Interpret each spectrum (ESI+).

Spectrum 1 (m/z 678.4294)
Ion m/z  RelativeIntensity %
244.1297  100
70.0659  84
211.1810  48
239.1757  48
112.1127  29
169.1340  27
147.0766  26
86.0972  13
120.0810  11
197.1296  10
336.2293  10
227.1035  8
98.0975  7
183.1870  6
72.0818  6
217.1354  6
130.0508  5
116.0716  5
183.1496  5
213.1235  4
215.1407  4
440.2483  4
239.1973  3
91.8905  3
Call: By mass alone: 169.1340 C9H17N2O+, 147.0766 C5H11N2O3+, 130.0508 C5H8NO3+, 120.0810 C8H10N+, 112.1127 C7H14N+, 86.0972 C5H12N+, 70.0659 C4H8N+. Observed at 5.8 min.

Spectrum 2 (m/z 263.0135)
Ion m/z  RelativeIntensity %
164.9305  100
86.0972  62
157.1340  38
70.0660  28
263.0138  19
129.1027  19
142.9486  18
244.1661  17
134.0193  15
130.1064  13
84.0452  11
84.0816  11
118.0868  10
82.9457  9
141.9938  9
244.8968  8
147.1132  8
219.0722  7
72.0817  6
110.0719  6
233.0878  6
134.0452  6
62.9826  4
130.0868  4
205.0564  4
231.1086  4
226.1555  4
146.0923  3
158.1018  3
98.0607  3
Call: Composition C6H12N2NaO4S2+; not identified further. Observed at 0.6 min.

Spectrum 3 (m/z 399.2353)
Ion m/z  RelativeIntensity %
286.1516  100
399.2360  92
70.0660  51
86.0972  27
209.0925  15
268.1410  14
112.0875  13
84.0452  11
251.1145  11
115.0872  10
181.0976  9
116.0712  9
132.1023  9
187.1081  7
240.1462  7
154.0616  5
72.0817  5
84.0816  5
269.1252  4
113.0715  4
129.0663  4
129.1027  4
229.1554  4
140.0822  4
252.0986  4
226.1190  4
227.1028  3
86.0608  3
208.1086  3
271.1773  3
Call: Probably not a sample metabolite as such: magnesium adduct ion, MgC18H35N2O6+. Observed at 1.4 min.

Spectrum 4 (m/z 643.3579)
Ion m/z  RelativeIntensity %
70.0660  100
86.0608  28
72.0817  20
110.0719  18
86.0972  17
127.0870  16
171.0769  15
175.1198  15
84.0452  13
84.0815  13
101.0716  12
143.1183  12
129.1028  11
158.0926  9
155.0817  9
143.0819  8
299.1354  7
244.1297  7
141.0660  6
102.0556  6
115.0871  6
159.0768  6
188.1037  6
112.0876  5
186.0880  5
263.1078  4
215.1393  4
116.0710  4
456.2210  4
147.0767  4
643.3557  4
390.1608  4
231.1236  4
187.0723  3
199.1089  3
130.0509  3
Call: By mass alone: 171.0769 C7H11N2O3+, 127.0870 C6H11N2O+, 110.0719 C5H8N3+, 101.0716 C4H9N2O+, 86.0972 C5H12N+, 86.0608 C4H8NO+, 84.0815 C5H10N+, 84.0452 C4H6NO+. Observed at 1.0 min.

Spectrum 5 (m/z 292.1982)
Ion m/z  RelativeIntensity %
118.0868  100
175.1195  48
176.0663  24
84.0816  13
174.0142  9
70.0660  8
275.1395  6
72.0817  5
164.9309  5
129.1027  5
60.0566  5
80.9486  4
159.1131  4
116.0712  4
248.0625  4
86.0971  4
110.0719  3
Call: By mass alone: 118.0868 C5H12NO2+, 84.0816 C5H10N+. Observed at 0.6 min.

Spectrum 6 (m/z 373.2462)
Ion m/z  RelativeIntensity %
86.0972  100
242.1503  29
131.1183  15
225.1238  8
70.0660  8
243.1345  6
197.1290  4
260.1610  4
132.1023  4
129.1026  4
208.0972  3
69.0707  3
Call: [M+H]+ of C17H32N4O5; a weak lead is Gln-Leu-Ile, CCC(C)C(NC(=O)C(CC(C)C)NC(=O)C(N)CCC(N)=O)C(=O)O or something close to it. Observed at 3.8 min.

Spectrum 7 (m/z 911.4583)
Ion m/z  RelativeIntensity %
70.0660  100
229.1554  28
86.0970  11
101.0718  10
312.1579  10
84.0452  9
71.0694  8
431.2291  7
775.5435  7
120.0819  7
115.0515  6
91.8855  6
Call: By mass alone: 101.0718 C4H9N2O+, 86.0970 C5H12N+, 84.0452 C4H6NO+. Observed at 6.3 min.

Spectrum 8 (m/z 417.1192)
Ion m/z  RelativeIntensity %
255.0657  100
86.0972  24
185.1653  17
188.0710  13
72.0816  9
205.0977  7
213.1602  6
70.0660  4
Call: Neutral losses: C6H10O5 to 255.0657. By mass alone: 86.0972 C5H12N+. Observed at 4.9 min.

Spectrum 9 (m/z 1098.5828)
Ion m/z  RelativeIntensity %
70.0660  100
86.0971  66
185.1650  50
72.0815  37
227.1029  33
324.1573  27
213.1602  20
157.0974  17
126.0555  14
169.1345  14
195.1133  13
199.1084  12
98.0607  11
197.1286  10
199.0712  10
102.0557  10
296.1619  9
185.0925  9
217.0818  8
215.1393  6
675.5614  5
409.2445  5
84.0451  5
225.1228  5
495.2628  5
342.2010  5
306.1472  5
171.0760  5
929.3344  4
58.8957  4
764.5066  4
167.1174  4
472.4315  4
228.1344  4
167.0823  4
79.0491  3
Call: By mass alone: 169.1345 C9H17N2O+, 157.0974 C7H13N2O2+, 126.0555 C6H8NO2+, 102.0557 C4H8NO2+, 98.0607 C5H8NO+, 86.0971 C5H12N+, 84.0451 C4H6NO+, 72.0815 C4H10N+. Observed at 4.5 min.

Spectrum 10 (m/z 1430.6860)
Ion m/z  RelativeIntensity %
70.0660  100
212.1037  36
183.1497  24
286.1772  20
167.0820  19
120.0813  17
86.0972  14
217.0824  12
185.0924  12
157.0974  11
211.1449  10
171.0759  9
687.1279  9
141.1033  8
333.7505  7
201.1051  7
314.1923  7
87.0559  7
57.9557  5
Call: By mass alone: 167.0820 C8H11N2O2+, 157.0974 C7H13N2O2+, 120.0813 C8H10N+, 87.0559 C3H7N2O+, 86.0972 C5H12N+. Observed at 6.0 min.

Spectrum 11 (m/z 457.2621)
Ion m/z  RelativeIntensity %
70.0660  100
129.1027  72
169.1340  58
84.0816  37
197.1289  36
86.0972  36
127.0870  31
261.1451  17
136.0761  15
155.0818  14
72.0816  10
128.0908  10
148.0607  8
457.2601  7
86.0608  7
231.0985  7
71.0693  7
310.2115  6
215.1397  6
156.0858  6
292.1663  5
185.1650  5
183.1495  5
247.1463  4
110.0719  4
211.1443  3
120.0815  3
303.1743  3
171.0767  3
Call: By mass alone: 169.1340 C9H17N2O+, 155.0818 C7H11N2O2+, 136.0761 C8H10NO+, 129.1027 C6H13N2O+, 127.0870 C6H11N2O+, 86.0972 C5H12N+, 84.0816 C5H10N+, 72.0816 C4H10N+. Observed at 2.0 min.

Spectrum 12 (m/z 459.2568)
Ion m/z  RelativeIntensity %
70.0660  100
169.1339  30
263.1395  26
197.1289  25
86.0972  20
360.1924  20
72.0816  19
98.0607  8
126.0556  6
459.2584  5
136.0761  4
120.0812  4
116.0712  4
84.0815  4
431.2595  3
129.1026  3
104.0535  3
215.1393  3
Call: By mass alone: 169.1339 C9H17N2O+, 126.0556 C6H8NO2+, 98.0607 C5H8NO+, 86.0972 C5H12N+, 72.0816 C4H10N+. Observed at 4.5 min.

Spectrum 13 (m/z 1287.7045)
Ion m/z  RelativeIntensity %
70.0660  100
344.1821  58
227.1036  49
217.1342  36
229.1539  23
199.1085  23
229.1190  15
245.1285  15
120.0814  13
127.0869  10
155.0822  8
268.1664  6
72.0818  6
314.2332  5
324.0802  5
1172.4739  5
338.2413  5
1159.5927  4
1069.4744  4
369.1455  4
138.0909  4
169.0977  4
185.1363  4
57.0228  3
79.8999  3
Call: By mass alone: 155.0822 C7H11N2O2+, 127.0869 C6H11N2O+, 120.0814 C8H10N+. Observed at 5.4 min.

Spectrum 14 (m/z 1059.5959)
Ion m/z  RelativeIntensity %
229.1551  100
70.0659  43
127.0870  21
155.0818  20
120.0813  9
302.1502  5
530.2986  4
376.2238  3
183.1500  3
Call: By mass alone: 155.0818 C7H11N2O2+, 127.0870 C6H11N2O+, 120.0813 C8H10N+. Observed at 5.4 min.

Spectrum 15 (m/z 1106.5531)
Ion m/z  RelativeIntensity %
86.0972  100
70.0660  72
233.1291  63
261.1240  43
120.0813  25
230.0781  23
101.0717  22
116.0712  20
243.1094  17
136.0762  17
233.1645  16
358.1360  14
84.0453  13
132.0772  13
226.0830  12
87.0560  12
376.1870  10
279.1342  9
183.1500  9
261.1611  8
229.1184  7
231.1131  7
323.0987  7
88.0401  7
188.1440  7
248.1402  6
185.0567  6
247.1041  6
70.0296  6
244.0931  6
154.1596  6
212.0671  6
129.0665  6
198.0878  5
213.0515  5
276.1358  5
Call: Best ion formula, uncertain: C53H76N11O15+. Observed at 6.0 min.

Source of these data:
Mass spectrometer: Q Exactive
Study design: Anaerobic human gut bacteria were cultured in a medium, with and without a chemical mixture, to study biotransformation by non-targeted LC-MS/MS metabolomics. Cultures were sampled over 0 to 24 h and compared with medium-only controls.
Extract: methanol-water 1:1
Run type: medium control
Method: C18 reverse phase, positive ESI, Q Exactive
Treatment: chemical mixture added
Time: 18 h
Data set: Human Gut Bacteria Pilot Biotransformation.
